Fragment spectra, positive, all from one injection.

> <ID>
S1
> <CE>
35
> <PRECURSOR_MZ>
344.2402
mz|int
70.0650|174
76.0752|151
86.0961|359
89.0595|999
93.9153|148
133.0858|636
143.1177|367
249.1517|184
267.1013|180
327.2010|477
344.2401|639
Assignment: Not annotated. The spectrum may be mixed. tR 10.6 min.

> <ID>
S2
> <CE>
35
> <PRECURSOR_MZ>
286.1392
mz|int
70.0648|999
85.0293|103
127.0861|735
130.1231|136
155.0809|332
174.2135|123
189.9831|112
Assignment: Likely formula C12H19N3O5 ([M+H]+, ion C12H20N3O5+). Likely class: Carboxylic acids and derivatives. Estimated probability 0.85. tR 10.6 min.
Structure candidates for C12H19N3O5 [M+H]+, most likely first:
  Glycyl-prolyl-hydroxyproline, NCC(=O)N1CCCC1C(=O)N1CC(O)CC1C(=O)O, p=0.20
  Gly-Pro-Hyp, NCC(=O)N1CCCC1C(=O)N1CCC(O)C1C(=O)O, p=0.10
  something else, p=0.70
Assigned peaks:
  70.0648: C4H8N+
  127.0861: C6H11N2O+
  155.0809: C7H11N2O2+

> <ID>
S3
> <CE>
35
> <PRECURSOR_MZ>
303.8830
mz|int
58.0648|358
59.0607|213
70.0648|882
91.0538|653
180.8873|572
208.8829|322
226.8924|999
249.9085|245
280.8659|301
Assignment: Likely inorganic or metal-containing ion. Estimated probability 0.80. The spectrum may be mixed. tR 10.6 min.

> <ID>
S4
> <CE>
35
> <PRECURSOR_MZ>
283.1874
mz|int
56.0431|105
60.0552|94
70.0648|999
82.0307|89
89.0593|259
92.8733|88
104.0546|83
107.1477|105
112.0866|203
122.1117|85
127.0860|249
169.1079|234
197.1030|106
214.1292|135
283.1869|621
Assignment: Likely formula C12H22N6O2 ([M+H]+, ion C12H23N6O2+). Likely class: Carboxylic acids and derivatives. Estimated probability 0.83. The spectrum may be mixed. tR 10.6 min.
Assigned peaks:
  70.0648: C4H8N+
  112.0866: C5H10N3+
  127.0860: C6H11N2O+
  169.1079: C7H13N4O+
  197.1030: C8H13N4O2+ (loss of C4H10N2)
  214.1292: C8H16N5O2+ (loss of C4H7N)
  283.1869: precursor

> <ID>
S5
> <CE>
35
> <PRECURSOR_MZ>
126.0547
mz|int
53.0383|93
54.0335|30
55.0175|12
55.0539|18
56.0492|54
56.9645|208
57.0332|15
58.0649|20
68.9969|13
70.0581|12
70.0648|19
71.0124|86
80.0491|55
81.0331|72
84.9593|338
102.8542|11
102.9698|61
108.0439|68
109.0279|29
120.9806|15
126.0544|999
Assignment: Likely formula C6H7NO2 ([M+H]+, ion C6H8NO2+). tR 10.6 min.

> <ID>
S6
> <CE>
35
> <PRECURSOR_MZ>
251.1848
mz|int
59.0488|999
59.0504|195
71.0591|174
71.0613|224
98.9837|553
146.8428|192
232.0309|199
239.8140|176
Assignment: Composition C12H27O5+; not identified further. A better scan would help confirm this. Much of the strong signal is not assigned to this ion. tR 10.6 min.

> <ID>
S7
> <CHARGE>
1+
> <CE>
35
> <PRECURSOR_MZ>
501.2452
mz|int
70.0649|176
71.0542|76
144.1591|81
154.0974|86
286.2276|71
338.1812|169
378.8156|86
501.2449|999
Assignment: [M+H]+ of C24H32N6O6; a weak lead is Arg-Tyr-Tyr, NC(N)=NCCCC(N)C(=O)NC(Cc1ccc(O)cc1)C(=O)NC(Cc1ccc(O)cc1)C(=O)O or something close to it. Likely class: Polypeptides. A better scan would help confirm this. Estimated probability 0.66. tR 10.6 min.
Structure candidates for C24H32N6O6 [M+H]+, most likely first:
  Arg-Tyr-Tyr, NC(N)=NCCCC(N)C(=O)NC(Cc1ccc(O)cc1)C(=O)NC(Cc1ccc(O)cc1)C(=O)O, p=0.66
  Tyr-Arg-Tyr, NC(N)=NCCCC(NC(=O)C(N)Cc1ccc(O)cc1)C(=O)NC(Cc1ccc(O)cc1)C(=O)O, p=0.05
  something else, p=0.29
Assigned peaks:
  70.0649: C4H8N+
  154.0974: C7H12N3O+
  286.2276: C20H30O+•
  338.1812: C15H24N5O4+
  501.2449: precursor

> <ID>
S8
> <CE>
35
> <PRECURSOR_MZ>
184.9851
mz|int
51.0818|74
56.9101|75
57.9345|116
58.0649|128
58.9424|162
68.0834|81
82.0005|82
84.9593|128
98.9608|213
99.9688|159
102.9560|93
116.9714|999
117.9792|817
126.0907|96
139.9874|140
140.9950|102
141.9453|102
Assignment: Likely inorganic or metal-containing ion. Estimated probability 0.80. tR 10.6 min.

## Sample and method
Organism: Homo sapiens
Acquired on: Obitrap ID-X Tribrid
Study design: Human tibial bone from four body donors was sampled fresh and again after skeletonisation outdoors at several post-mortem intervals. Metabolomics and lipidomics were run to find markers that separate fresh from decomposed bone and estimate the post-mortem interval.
Decomposition stage: Skeletonised
Time: 790 days post-mortem
Method: HILIC, positive ESI, metabolomics
Material: tibial bone
Clinical group: deceased body donor
Study: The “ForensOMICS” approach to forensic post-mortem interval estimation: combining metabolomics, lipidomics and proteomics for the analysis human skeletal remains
